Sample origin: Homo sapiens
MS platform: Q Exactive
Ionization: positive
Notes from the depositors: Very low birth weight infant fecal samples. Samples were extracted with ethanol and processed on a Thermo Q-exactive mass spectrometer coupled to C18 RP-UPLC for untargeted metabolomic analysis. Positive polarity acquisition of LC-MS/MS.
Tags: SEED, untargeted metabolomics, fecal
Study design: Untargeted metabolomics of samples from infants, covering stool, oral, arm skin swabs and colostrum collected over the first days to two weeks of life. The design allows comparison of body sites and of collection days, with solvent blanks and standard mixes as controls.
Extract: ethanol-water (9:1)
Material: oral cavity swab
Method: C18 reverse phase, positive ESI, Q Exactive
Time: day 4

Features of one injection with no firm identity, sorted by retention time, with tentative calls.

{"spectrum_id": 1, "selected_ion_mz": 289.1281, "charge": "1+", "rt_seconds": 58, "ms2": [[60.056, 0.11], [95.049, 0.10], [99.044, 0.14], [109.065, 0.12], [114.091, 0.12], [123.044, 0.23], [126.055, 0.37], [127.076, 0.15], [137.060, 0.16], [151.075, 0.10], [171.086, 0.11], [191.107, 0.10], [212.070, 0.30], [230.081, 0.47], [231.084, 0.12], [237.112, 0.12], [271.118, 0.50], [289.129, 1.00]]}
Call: Precursor loses H2O to 271.118. Best ion formula, uncertain: C14H17N4O3+. This scan alone may not settle the call. Estimated probability 0.72.

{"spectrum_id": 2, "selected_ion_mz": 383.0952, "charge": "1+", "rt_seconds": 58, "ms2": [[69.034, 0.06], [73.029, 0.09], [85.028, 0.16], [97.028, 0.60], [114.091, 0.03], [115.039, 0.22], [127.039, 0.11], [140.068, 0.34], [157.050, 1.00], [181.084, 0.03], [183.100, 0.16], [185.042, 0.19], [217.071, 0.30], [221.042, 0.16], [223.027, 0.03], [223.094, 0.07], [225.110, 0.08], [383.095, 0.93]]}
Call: Precursor loses C6H10O5 to 221.042. Assigned ions: 157.050 C7H9O4+, 97.028 C5H5O2+. Likely formula C15H20O10 ([M+Na]+, ion C15H20NaO10+). Estimated probability 0.87.

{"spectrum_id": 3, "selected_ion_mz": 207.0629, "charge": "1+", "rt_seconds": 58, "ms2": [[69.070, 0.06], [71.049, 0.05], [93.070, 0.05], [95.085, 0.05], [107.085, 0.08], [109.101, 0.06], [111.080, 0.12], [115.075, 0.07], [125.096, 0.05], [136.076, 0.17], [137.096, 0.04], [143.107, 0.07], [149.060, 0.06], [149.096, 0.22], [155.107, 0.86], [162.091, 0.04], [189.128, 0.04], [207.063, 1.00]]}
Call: Best ion formula, uncertain: C9H12NaO4+. Much of the strong signal is not assigned to this ion.

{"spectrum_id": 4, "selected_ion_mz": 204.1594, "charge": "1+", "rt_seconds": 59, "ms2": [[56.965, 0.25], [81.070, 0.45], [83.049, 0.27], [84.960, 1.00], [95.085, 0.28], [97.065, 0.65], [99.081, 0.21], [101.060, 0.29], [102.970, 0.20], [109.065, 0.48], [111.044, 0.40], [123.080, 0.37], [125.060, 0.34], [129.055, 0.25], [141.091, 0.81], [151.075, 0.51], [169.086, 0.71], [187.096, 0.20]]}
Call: Likely formula C10H18O3 ([M+NH4]+, ion C10H22NO3+). Estimated probability 0.76.

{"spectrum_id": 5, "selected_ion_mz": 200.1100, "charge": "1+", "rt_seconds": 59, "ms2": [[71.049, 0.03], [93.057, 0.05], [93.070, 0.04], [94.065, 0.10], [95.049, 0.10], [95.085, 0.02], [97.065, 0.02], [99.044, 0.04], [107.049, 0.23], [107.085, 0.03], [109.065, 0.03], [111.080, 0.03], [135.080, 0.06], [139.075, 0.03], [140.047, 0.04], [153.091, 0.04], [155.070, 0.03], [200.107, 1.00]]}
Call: By mass alone: 107.085 C8H11+, 95.085 C7H11+, 94.065 C6H8N+, 93.070 C7H9+, 71.049 C4H7O+. Formula candidates: C10H18NOS+, score 0.79.

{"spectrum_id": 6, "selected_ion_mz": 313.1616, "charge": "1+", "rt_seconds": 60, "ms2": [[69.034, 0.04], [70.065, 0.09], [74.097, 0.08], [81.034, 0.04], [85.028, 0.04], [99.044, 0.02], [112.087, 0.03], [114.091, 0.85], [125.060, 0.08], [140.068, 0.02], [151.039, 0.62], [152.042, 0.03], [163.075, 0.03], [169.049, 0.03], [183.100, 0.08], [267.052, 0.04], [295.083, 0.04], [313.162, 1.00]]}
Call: Best ion formula, uncertain: C12H21N6O4+. Estimated probability 0.51.

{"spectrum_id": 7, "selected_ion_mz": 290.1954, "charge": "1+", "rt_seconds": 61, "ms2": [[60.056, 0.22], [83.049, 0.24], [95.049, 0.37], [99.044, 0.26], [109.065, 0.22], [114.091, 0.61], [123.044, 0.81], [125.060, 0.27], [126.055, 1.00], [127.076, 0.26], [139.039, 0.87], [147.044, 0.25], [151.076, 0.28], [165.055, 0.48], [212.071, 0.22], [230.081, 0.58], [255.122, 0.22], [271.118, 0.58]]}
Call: Best ion formula, uncertain: C14H28NO5+. This scan alone may not settle the call. Estimated probability 0.89.

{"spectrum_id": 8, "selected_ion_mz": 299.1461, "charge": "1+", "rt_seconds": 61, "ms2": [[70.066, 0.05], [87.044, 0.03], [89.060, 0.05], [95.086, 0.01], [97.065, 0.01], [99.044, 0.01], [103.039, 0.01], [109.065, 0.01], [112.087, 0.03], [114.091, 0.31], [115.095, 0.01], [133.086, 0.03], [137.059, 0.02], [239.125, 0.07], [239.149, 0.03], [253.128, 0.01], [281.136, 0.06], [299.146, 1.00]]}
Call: Precursor loses H2O to 281.136, C2H4O2 to 239.125. By mass alone: 112.087 C5H10N3+, 89.060 C4H9O2+, 87.044 C4H7O2+, 70.066 C4H8N+. Formula candidates: C11H19N6O4+, score 0.83. Top candidate: [M+H]+ of C11H18N6O4.

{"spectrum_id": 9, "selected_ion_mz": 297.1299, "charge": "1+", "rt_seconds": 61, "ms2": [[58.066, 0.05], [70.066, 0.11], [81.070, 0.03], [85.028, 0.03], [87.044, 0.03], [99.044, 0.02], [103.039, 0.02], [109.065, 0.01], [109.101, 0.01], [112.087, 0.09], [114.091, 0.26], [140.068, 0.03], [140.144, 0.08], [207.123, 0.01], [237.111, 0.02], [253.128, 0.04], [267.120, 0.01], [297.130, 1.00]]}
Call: By mass alone: 87.044 C4H7O2+, 85.028 C4H5O2+, 81.070 C6H9+, 70.066 C4H8N+, 58.066 C3H8N+.

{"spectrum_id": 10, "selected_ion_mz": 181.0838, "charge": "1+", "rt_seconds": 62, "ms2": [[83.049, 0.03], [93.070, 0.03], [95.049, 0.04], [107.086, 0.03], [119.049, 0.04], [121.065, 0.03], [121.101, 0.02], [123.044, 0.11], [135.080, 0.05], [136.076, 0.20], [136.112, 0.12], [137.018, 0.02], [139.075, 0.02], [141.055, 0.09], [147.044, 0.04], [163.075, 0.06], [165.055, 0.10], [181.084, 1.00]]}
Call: Best ion formula, uncertain: C8H14NaO3+. This scan alone may not settle the call.

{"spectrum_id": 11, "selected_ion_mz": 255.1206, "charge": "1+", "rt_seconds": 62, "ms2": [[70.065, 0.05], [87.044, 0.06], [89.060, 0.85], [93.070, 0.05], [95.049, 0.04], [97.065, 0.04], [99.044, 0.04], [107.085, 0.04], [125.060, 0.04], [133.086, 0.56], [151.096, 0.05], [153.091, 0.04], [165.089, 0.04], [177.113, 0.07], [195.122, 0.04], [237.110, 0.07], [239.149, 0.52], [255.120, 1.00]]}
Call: Best ion formula, uncertain: C11H20NaO5+. This scan alone may not settle the call. Estimated probability 0.73.

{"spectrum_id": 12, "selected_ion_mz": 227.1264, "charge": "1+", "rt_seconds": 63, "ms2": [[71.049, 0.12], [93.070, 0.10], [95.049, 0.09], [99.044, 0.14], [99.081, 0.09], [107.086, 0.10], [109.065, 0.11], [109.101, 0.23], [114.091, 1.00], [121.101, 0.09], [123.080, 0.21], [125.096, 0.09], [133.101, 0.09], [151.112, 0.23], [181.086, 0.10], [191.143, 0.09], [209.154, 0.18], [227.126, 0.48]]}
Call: Best ion formula, uncertain: C12H19O4+. This scan alone may not settle the call.

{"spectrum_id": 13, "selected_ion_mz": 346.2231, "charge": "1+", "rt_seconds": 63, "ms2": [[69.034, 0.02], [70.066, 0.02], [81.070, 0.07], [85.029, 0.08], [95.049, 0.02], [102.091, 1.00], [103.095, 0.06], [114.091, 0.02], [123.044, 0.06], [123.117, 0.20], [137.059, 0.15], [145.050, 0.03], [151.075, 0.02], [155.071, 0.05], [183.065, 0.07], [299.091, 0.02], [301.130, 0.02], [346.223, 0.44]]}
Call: Best ion formula, uncertain: C17H32NO6+. Estimated probability 0.53.

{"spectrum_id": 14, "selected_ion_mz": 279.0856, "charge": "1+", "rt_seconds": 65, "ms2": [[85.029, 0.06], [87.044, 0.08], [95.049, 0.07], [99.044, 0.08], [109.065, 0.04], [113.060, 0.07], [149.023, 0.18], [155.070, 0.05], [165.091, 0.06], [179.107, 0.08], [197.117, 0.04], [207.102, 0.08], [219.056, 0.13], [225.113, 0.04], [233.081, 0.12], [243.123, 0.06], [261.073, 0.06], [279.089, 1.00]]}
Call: Precursor loses CH2O2 to 233.081. By mass alone: 155.070 C8H11O3+, 95.049 C6H7O+, 87.044 C4H7O2+, 85.029 C4H5O2+.

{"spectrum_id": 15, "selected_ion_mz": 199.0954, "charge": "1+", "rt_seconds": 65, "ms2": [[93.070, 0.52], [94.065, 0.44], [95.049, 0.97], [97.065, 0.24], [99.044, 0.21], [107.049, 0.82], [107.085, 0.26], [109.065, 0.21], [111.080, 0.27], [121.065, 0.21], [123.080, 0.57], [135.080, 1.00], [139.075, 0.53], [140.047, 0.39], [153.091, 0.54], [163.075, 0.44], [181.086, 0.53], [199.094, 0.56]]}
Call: Precursor loses H2O to 181.086, 2 H2O to 163.075, CH2O2 to 153.091, C2H4O2 to 139.075. By mass alone: 107.085 C8H11+, 94.065 C6H8N+, 93.070 C7H9+.

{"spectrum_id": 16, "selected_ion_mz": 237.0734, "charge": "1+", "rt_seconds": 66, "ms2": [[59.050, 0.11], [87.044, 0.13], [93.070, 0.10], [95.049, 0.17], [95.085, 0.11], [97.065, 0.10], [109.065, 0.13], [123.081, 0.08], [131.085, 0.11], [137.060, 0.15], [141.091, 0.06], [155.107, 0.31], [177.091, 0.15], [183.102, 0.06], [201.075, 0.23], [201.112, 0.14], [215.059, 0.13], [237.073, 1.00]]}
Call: By mass alone: 95.085 C7H11+, 93.070 C7H9+, 87.044 C4H7O2+, 59.050 C3H7O+.

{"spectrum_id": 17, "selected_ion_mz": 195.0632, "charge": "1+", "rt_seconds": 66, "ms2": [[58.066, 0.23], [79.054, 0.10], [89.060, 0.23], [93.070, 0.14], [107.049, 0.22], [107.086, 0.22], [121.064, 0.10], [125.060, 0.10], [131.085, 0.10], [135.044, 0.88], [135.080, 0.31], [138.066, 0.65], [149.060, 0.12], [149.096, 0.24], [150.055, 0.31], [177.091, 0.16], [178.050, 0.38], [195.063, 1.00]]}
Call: Best ion formula, uncertain: C8H12NaO4+. This scan alone may not settle the call. Estimated probability 0.77.

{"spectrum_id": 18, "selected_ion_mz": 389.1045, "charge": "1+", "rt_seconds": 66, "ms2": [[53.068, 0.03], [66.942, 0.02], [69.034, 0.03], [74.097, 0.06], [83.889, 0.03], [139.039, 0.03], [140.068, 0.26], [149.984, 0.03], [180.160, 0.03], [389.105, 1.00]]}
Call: Ion formula C14H22NaO11+; adduct and structure open. Another ion of the same compound would help confirm this.

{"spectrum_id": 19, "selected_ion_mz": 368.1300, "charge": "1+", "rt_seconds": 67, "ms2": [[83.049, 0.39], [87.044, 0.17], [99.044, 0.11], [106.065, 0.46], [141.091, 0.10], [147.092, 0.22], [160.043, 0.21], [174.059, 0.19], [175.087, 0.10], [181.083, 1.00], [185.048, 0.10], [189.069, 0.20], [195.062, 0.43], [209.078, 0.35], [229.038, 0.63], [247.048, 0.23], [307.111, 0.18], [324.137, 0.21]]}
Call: By mass alone: 147.092 C9H11N2+, 106.065 C7H8N+, 87.044 C4H7O2+, 83.049 C5H7O+.

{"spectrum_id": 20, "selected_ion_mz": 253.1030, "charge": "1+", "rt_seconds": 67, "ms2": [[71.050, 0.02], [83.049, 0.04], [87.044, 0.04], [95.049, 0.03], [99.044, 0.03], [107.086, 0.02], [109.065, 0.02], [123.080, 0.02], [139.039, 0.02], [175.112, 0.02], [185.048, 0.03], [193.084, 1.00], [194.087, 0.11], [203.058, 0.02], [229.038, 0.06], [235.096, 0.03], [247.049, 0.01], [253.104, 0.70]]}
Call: Likely formula C11H18O5 ([M+Na]+, ion C11H18NaO5+). This scan alone may not settle the call. Estimated probability 0.70.

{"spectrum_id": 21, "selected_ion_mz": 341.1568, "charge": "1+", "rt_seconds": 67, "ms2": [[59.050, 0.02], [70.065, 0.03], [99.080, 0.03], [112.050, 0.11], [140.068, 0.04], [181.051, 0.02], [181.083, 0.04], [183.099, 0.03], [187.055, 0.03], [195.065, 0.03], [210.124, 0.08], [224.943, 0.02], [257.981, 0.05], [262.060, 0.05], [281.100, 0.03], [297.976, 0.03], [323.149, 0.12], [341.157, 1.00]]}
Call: By mass alone: 70.065 C4H8N+, 59.050 C3H7O+.

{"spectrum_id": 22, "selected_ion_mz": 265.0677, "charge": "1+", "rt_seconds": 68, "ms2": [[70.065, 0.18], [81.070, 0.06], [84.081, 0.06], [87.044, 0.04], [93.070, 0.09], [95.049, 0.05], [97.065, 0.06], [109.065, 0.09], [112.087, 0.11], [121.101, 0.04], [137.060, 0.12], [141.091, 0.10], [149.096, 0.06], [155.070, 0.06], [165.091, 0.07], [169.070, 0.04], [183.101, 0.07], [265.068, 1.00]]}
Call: By mass alone: 93.070 C7H9+, 87.044 C4H7O2+, 84.081 C5H10N+, 81.070 C6H9+.

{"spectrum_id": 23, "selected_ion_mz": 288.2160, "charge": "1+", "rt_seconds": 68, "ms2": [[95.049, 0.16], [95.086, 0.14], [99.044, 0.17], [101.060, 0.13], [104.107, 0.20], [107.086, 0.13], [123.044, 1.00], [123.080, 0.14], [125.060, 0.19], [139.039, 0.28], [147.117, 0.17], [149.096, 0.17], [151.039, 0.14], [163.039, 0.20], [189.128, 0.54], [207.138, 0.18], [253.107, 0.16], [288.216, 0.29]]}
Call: Best ion formula, uncertain: C15H30NO4+. This scan alone may not settle the call. Estimated probability 0.72.

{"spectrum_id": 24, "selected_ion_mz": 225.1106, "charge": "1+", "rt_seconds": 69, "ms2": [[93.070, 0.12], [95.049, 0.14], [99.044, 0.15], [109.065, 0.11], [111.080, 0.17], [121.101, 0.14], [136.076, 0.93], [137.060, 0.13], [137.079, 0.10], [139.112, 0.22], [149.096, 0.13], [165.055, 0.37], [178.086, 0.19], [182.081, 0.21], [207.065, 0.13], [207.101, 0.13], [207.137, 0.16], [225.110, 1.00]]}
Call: Precursor loses H2O to 207.101. Best ion formula, uncertain: C10H18NaO4+. This scan alone may not settle the call.

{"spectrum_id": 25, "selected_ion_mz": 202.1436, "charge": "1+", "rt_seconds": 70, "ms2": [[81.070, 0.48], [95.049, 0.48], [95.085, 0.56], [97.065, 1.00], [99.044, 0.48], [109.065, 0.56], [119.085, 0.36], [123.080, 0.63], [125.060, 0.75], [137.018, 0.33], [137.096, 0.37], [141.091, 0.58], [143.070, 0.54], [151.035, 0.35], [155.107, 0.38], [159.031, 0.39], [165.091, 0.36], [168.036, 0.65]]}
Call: Precursor loses C3H9N to 143.070. Peaks explained: 143.070 C7H11O3+, 141.091 C8H13O2+, 125.060 C7H9O2+, 109.065 C7H9O+, 97.065 C6H9O+, 95.085 C7H11+. Likely formula C10H16O3 ([M+NH4]+, ion C10H20NO3+). Estimated probability 0.81.
